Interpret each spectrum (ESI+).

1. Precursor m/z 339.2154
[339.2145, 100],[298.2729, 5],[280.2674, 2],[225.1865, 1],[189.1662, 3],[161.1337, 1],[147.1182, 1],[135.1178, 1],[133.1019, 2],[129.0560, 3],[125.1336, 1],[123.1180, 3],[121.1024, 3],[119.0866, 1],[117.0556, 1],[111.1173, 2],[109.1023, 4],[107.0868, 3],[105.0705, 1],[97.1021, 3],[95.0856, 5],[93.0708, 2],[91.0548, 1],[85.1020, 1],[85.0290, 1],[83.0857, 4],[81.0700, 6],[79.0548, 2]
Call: Small ions: 133.1019 C10H13+, 117.0556 C5H9O3+, 111.1173 C8H15+, 105.0705 C8H9+, 97.1021 C7H13+, 95.0856 C7H11+, 93.0708 C7H9+, 91.0548 C7H7+, 85.1020 C6H13+, 85.0290 C4H5O2+, 83.0857 C6H11+, 81.0700 C6H9+, 79.0548 C6H7+. Possible markers: 91.0548 (benzyl or tropylium). tR 289 s.

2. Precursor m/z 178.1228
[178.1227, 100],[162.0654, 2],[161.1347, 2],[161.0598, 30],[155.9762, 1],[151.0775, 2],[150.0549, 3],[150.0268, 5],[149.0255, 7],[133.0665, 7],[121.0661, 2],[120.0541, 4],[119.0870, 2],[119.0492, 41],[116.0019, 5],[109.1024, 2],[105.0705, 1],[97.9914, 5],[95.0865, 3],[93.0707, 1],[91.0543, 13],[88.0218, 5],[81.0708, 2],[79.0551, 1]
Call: Composition C11H16NO+; not identified further. tR 296 s.

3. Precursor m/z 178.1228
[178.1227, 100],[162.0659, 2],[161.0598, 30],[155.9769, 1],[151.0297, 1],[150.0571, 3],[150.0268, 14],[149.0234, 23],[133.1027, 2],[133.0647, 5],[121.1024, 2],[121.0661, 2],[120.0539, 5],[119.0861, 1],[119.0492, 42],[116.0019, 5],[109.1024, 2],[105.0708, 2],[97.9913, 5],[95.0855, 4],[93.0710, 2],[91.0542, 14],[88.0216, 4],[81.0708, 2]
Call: Composition C11H16NO+; not identified further. tR 289 s.

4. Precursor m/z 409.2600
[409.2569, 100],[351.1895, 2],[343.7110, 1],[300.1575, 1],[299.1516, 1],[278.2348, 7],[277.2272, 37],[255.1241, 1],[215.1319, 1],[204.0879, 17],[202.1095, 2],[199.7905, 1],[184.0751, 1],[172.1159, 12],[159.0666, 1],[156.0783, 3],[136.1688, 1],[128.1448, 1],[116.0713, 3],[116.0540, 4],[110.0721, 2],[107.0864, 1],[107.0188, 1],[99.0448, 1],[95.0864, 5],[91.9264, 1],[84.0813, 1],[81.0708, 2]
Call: Small ions: 116.0713 C5H10NO2+, 95.0864 C7H11+. tR 287 s.

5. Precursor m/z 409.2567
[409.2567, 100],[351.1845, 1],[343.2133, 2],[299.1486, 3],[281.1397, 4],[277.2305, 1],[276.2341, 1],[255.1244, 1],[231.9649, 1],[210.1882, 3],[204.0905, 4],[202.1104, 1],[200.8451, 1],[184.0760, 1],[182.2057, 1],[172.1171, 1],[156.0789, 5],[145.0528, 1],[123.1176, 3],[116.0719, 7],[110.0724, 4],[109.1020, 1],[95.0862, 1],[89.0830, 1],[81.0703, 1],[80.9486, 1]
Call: Ion formula probably C21H38NaO6+. tR 292 s.

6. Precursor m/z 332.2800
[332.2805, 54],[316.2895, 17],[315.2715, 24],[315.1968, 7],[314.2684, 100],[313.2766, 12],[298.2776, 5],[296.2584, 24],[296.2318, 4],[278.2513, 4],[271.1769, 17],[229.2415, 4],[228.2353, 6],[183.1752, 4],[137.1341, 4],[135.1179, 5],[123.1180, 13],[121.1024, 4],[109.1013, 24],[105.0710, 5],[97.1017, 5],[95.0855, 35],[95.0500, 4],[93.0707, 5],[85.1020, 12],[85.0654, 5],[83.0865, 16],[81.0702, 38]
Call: C18H38NO4+; most likely C18H37NO4 as [M+H]+. No structure assigned. Estimated probability 0.72. tR 279 s.
Peaks:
  81.0702: C6H9+
  83.0865: C6H11+
  85.0654: C5H9O+
  85.1020: C6H13+
  93.0707: C7H9+
  95.0500: C6H7O+
  95.0855: C7H11+
  97.1017: C7H13+
  109.1013: C8H13+
  183.1752: C12H23O+
  296.2584: C18H34NO2+
  314.2684: C18H36NO3+
  332.2805: C18H38NO4+ (precursor)

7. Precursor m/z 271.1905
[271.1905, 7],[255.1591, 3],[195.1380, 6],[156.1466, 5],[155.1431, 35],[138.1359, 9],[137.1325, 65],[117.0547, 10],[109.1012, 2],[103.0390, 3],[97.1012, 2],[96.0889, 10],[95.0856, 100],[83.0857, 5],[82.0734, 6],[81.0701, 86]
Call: C15H27O4+; most likely C15H26O4 as [M+H]+. No structure assigned. Estimated probability 0.90. tR 282 s.
Peaks:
  81.0701: C6H9+
  83.0857: C6H11+
  95.0856: C7H11+
  117.0547: C5H9O3+
  137.1325: C10H17+
  155.1431: C10H19O+
  195.1380: C12H19O2+
  271.1905: C15H27O4+ (precursor)

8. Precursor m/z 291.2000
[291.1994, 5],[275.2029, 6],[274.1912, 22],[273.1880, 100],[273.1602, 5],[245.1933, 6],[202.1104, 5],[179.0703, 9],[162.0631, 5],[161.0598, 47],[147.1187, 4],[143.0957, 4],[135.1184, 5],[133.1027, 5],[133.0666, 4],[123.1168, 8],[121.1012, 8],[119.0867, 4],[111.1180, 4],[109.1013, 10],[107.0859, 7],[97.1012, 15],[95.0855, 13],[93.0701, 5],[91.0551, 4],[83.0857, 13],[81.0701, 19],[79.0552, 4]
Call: Ion formula probably C15H31O3S+. This scan alone may not settle the call. Estimated probability 0.55. tR 286 s.
Peaks:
  81.0701: C6H9+
  83.0857: C6H11+
  93.0701: C7H9+
  95.0855: C7H11+
  97.1012: C7H13+
  107.0859: C8H11+
  109.1013: C8H13+
  245.1933: C14H29OS+
  273.1880: C15H29O2S+
  291.1994: C15H31O3S+ (precursor)

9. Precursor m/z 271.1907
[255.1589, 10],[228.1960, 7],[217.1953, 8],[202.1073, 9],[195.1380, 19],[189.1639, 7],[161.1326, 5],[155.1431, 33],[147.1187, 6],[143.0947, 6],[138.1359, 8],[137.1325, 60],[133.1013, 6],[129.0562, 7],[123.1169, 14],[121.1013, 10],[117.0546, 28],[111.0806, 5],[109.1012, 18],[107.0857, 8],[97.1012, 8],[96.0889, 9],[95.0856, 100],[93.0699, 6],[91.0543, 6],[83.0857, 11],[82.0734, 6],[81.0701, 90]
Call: C15H27O4+; most likely C15H26O4 as [M+H]+. No structure assigned. Estimated probability 0.87. tR 276 s.
Peaks:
  81.0701: C6H9+
  83.0857: C6H11+
  91.0543: C7H7+
  93.0699: C7H9+
  95.0856: C7H11+
  97.1012: C7H13+
  107.0857: C8H11+
  109.1012: C8H13+
  111.0806: C7H11O+
  117.0546: C5H9O3+
  133.1013: C10H13+
  137.1325: C10H17+
  155.1431: C10H19O+
  161.1326: C12H17+
  189.1639: C14H21+
  195.1380: C12H19O2+
  255.1589: C14H23O4+

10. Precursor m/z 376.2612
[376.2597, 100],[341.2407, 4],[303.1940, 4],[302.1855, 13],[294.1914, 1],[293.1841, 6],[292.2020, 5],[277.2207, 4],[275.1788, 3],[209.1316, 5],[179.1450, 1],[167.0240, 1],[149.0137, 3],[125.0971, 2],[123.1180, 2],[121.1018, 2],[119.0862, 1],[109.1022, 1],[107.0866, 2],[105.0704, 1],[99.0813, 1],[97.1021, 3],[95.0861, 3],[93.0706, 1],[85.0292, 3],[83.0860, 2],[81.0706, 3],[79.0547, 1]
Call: [M+H]+ of C21H33N3O3; best candidate, uncertain: CC(C)(C)C(=O)Nc1cc(NC(=O)C(C)(C)C)cc(NC(=O)C(C)(C)C)c1. This scan alone may not settle the call. Estimated probability 0.60. tR 294 s.
Peaks:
  79.0547: C6H7+
  81.0706: C6H9+
  83.0860: C6H11+
  85.0292: C4H5O2+
  93.0706: C7H9+
  95.0861: C7H11+
  97.1021: C7H13+
  99.0813: C6H11O+
  105.0704: C8H9+
  107.0866: C8H11+
  119.0862: C9H11+
  125.0971: C8H13O+
  292.2020: C16H26N3O2+
  302.1855: C17H24N3O2+
  376.2597: C21H34N3O3+ (precursor)
Structure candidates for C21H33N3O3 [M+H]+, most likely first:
  60% CC(C)(C)C(=O)Nc1cc(NC(=O)C(C)(C)C)cc(NC(=O)C(C)(C)C)c1
  4% N-[3,5-bis(2-methylbutanoylamino)phenyl]-2-methylbutanamide, CCC(C)C(=O)Nc1cc(NC(=O)C(C)CC)cc(NC(=O)C(C)CC)c1
  36% none of these

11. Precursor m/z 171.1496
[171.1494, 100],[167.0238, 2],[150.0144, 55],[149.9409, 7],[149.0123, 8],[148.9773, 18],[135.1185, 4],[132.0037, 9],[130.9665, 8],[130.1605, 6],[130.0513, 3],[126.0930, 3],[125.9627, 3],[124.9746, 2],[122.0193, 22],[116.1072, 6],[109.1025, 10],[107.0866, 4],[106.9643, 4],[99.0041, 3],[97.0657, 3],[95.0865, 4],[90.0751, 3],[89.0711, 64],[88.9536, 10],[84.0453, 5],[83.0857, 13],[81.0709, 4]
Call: Ion formula probably C9H19N2O+. This spectrum alone may not be enough to confirm it. tR 278 s.

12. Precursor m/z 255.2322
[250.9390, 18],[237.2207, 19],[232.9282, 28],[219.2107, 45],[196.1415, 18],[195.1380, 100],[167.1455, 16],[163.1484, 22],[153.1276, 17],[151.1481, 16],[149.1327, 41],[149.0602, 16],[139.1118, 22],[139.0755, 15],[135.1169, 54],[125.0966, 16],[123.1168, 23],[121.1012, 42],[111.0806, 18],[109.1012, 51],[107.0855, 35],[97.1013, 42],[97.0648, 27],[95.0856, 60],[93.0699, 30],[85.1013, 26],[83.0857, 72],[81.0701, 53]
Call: Composition C16H31O2+; not identified further. Estimated probability 1.00. tR 276 s.
Peaks:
  81.0701: C6H9+
  83.0857: C6H11+
  85.1013: C6H13+
  93.0699: C7H9+
  95.0856: C7H11+
  97.0648: C6H9O+
  97.1013: C7H13+
  107.0855: C8H11+
  109.1012: C8H13+
  111.0806: C7H11O+
  125.0966: C8H13O+
  139.1118: C9H15O+
  151.1481: C11H19+
  153.1276: C10H17O+
  219.2107: C16H27+
  237.2207: C16H29O+

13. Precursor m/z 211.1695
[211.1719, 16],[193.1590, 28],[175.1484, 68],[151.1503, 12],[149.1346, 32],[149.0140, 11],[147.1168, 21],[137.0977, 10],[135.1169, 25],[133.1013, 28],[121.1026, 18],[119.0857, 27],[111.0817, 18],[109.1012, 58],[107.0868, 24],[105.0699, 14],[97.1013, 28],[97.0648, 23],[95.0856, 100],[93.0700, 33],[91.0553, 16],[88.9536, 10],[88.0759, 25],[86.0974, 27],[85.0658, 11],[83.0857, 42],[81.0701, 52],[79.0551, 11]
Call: Neutral losses: H2O to 193.1590, 2 H2O to 175.1484. Small ions: 109.1012 C8H13+, 97.1013 C7H13+, 95.0856 C7H11+, 93.0700 C7H9+, 85.0658 C5H9O+, 83.0857 C6H11+, 81.0701 C6H9+, 79.0551 C6H7+. tR 276 s.

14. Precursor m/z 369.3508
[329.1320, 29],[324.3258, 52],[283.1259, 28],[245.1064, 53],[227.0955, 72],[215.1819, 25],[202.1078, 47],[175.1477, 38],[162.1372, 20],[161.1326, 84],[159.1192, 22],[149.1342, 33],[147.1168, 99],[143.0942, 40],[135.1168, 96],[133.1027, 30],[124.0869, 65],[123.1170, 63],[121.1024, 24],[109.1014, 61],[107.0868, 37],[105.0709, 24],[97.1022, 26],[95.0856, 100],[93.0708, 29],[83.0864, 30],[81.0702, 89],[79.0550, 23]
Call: Small ions: 161.1326 C12H17+, 147.1168 C11H15+, 109.1014 C8H13+, 95.0856 C7H11+, 93.0708 C7H9+, 83.0864 C6H11+, 81.0702 C6H9+, 79.0550 C6H7+. tR 280 s.

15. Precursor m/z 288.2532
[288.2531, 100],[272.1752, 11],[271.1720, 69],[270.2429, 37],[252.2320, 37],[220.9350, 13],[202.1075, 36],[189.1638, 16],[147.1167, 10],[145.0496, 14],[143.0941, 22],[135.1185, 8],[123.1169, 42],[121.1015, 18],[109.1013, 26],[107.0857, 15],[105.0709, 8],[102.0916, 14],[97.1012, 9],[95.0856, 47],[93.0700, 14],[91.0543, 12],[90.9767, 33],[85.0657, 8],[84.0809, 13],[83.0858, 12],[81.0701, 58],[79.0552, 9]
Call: Ion formula probably C16H34NO3+. Estimated probability 0.69. tR 280 s.
Peaks:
  79.0552: C6H7+
  81.0701: C6H9+
  83.0858: C6H11+
  84.0809: C5H10N+
  85.0657: C5H9O+
  91.0543: C7H7+
  93.0700: C7H9+
  95.0856: C7H11+
  97.1012: C7H13+
  102.0916: C5H12NO+
  105.0709: C8H9+
  107.0857: C8H11+
  109.1013: C8H13+
  147.1167: C11H15+
  189.1638: C14H21+
  252.2320: C16H30NO+
  270.2429: C16H32NO2+
  288.2531: C16H34NO3+ (precursor)

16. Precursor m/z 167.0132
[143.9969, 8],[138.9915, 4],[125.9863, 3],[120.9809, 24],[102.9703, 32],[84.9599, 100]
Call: Reads as inorganic or metal-containing ion. Estimated probability 0.80. tR 278 s.

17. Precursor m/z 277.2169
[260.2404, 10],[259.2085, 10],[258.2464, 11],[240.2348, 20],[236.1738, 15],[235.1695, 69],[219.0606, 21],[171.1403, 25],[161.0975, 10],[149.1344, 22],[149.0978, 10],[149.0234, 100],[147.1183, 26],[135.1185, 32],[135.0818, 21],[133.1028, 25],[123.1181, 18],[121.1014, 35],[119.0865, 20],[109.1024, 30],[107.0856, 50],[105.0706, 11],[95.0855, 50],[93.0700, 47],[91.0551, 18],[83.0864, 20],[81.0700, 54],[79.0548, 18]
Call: Neutral losses: C3H6 to 235.1695. Small ions: 107.0856 C8H11+, 105.0706 C8H9+, 95.0855 C7H11+, 93.0700 C7H9+, 91.0551 C7H7+, 83.0864 C6H11+, 81.0700 C6H9+, 79.0548 C6H7+. Possible markers: 91.0551 (benzyl or tropylium). tR 282 s.

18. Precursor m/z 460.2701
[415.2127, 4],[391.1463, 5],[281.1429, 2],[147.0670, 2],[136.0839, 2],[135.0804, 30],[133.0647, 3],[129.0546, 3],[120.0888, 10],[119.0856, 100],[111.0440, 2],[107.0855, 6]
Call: Small ions: 119.0856 C9H11+, 107.0855 C8H11+. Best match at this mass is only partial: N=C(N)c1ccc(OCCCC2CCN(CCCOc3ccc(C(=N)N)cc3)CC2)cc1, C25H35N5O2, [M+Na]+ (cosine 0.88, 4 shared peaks). tR 295 s.

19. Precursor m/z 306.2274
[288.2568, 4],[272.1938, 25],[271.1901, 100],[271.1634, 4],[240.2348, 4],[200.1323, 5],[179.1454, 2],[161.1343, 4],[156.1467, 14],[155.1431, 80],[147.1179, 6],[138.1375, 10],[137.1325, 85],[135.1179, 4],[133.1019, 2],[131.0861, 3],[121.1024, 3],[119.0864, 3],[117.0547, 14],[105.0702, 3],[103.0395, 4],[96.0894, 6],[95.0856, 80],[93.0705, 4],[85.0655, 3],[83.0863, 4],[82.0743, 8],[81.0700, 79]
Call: Ion formula probably C15H32NO5+. tR 281 s.
Peaks:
  81.0700: C6H9+
  95.0856: C7H11+
  117.0547: C5H9O3+
  137.1325: C10H17+
  155.1431: C10H19O+
  271.1901: C15H27O4+

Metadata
Organisms in the study include: Homo sapiens, Propionibacterium acnes
Instrument: Q Exactive
Preparation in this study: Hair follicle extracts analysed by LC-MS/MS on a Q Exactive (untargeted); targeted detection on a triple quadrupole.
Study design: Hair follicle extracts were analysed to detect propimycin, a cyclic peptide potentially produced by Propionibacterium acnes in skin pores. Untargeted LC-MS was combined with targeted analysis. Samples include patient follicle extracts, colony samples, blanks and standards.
Material: hair follicle extract
Project: hair follicles propimycin detection
Accession: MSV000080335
